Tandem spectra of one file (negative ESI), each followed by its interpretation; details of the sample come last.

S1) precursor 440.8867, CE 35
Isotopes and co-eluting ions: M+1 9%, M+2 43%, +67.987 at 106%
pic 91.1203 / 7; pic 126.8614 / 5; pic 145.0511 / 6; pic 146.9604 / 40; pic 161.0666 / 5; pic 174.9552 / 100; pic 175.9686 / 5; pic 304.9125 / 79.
Reads as inorganic or metal-containing ion. This scan alone may not settle the call. Eluted at 644 s.

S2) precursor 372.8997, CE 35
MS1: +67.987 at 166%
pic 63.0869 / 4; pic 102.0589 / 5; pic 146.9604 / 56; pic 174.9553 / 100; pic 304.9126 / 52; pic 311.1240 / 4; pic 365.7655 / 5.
Reads as inorganic or metal-containing ion. Eluted at 645 s.

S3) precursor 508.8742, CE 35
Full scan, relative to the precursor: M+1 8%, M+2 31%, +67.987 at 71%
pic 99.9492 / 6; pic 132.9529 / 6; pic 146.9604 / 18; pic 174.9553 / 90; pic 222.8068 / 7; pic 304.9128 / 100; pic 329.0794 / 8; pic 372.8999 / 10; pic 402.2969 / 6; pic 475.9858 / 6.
Reads as inorganic or metal-containing ion. Eluted at 645 s.

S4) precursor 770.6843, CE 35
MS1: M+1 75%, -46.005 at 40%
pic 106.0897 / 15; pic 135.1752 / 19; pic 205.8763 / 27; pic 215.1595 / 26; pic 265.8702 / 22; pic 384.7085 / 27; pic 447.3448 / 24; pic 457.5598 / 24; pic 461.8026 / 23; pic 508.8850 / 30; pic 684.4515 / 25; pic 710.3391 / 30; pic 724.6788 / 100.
Composition C46H92NO7-; not identified further. This scan alone may not settle the call. Some main peaks are unassigned, so the spectrum may be mixed. Eluted at 645 s.

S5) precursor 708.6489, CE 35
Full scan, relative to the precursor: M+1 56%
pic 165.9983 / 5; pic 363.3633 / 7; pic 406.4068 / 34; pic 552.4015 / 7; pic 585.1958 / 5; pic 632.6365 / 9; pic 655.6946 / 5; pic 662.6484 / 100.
Ion formula probably C44H86NO5-. This scan alone may not settle the call. Eluted at 646 s.

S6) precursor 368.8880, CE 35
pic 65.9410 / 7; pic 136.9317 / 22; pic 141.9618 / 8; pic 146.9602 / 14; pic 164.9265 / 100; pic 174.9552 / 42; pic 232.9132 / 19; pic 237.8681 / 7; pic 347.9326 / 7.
Reads as inorganic or metal-containing ion. The spectrum may be mixed. Eluted at 646 s.

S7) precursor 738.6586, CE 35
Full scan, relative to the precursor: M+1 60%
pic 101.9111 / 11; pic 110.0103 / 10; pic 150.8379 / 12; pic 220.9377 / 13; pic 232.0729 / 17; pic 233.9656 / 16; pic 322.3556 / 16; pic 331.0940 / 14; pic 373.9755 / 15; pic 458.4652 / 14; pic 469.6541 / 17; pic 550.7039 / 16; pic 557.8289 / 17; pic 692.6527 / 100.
Ion formula probably C45H88NO6-. Eluted at 646 s.

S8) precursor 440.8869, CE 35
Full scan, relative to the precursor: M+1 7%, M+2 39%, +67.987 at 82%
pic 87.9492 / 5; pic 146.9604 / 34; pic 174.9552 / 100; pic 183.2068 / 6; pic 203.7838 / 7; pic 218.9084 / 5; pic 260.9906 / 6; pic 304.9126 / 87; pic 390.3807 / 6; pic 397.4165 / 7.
Reads as inorganic or metal-containing ion. This scan alone may not settle the call. Eluted at 647 s.

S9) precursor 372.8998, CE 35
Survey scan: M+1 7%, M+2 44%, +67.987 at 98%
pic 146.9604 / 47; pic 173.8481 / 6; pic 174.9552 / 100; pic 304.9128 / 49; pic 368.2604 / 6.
Reads as inorganic or metal-containing ion. Eluted at 647 s.

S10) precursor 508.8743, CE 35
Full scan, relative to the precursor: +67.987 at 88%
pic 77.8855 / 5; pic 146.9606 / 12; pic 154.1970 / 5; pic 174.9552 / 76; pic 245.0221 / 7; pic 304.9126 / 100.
Reads as inorganic or metal-containing ion. Eluted at 648 s.

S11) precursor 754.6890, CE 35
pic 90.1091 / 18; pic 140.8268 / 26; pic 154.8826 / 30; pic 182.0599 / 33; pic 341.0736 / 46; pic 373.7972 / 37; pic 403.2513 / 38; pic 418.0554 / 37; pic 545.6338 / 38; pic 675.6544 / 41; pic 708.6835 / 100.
Ion formula probably C46H92NO6-. This scan alone may not settle the call. The spectrum may be mixed. Eluted at 648 s.

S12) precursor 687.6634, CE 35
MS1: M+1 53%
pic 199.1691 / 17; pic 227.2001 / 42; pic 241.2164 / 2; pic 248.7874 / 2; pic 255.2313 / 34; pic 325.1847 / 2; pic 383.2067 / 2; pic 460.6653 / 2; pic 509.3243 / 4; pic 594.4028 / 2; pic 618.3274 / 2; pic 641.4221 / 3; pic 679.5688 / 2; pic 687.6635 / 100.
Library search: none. Formula candidates: C46H87O3- (52% of fragment height). Top candidate: [M-H]- of C46H88O3. Eluted at 649 s.

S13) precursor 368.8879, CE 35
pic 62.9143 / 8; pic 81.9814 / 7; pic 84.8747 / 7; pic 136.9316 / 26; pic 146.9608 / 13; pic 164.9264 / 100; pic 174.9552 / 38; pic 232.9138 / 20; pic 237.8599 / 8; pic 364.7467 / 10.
Reads as inorganic or metal-containing ion. The spectrum may be mixed. Eluted at 649 s.

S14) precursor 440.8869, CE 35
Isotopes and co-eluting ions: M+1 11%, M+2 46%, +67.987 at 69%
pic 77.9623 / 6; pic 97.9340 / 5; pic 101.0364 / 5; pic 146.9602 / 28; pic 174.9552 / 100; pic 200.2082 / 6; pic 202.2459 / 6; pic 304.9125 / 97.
Reads as inorganic or metal-containing ion. This scan alone may not settle the call. Eluted at 650 s.

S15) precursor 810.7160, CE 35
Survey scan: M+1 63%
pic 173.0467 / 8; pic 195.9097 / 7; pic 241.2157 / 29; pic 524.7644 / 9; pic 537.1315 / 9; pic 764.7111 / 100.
Ion formula probably C49H96NO7-. Eluted at 650 s.

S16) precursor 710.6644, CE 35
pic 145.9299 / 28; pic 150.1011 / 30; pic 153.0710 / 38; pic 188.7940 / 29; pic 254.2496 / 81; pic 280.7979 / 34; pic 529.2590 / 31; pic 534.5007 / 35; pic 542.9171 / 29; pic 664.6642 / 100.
Ion formula probably C44H88NO5-. The spectrum may be mixed. Eluted at 650 s.

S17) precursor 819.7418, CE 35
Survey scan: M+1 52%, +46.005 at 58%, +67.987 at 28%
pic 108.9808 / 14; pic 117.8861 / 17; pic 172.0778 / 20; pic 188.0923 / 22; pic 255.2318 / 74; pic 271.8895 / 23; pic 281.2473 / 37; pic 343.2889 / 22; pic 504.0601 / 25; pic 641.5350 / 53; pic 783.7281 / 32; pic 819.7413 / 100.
Ion formula probably C52H99O6-. Eluted at 651 s.

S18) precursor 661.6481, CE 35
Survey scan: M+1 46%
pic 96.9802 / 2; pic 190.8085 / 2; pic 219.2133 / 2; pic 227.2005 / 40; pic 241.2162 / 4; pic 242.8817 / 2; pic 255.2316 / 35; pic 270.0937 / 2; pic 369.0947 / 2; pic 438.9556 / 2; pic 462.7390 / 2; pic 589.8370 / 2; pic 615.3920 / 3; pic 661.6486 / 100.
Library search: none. Formula candidates: C44H85O3- (49% of fragment height). Top candidate: [M-H]- of C44H86O3. Eluted at 651 s.

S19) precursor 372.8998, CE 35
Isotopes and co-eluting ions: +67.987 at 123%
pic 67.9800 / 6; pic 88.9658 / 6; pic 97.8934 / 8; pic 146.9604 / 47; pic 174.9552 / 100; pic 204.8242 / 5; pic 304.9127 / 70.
Reads as inorganic or metal-containing ion. Eluted at 651 s.

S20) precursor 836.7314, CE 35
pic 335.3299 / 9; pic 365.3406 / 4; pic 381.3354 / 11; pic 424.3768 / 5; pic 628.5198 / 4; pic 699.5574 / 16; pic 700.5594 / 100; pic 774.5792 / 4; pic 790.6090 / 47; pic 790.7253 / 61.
Composition C51H98NO7-; not identified further. Some main peaks are unassigned, so the spectrum may be mixed. The spectrum may be mixed. Eluted at 651 s.

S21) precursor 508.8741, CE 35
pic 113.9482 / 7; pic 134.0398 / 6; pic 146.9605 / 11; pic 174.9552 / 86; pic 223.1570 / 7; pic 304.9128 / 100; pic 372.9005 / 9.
Reads as inorganic or metal-containing ion. The spectrum may be mixed. Eluted at 652 s.

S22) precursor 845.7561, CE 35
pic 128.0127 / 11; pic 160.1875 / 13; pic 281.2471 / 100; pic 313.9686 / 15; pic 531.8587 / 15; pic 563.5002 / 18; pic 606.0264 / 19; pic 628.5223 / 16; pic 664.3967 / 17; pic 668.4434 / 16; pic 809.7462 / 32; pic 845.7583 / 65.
Ion formula probably C54H101O6-. This scan alone may not settle the call. The spectrum may be mixed. Eluted at 653 s.

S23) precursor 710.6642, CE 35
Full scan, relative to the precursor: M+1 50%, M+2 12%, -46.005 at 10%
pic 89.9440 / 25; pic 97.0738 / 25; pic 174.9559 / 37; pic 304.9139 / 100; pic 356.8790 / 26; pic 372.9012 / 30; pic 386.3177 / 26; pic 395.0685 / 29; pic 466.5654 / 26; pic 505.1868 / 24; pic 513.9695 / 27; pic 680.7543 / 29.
Ion formula probably C44H88NO5-. Some main peaks are unassigned, so the spectrum may be mixed. Eluted at 653 s.

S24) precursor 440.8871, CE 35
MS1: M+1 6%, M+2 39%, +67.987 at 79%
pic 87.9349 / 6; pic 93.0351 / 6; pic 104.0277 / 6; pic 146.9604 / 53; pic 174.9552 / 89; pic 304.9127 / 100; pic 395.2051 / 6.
Reads as inorganic or metal-containing ion. This scan alone may not settle the call. Eluted at 653 s.

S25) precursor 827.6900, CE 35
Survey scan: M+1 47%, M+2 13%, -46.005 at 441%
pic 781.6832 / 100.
Ion formula probably C56H91O4-. Eluted at 654 s.

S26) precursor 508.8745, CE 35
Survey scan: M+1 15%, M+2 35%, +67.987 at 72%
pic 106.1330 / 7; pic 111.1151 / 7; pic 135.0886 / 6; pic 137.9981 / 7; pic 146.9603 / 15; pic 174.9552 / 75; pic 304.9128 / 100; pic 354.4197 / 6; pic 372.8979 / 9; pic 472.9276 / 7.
Reads as inorganic or metal-containing ion. Eluted at 655 s.

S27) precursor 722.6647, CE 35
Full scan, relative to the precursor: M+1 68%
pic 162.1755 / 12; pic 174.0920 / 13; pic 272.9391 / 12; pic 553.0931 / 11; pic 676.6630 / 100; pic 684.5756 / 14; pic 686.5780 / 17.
Ion formula probably C45H88NO5-. Eluted at 656 s.

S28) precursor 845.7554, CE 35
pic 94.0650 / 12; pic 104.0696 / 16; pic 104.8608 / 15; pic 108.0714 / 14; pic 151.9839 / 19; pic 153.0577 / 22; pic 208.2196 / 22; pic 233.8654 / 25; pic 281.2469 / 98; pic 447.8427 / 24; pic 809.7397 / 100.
Ion formula probably C54H101O6-. This scan alone may not settle the call. The spectrum may be mixed. Eluted at 656 s.

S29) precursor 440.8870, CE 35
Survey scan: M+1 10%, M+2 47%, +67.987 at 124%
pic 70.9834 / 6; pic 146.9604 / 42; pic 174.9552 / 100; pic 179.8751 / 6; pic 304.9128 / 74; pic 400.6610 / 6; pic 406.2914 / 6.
Reads as inorganic or metal-containing ion. This scan alone may not settle the call. Eluted at 657 s.

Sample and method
Source: Homo sapiens
Mass spectrometer: Obitrap ID-X Tribrid
Sample metadata: decomposition stage: Skeletonised; method: HILIC, negative ESI, metabolomics; material: tibial bone; clinical group: deceased body donor; time: 872 days post-mortem
Project: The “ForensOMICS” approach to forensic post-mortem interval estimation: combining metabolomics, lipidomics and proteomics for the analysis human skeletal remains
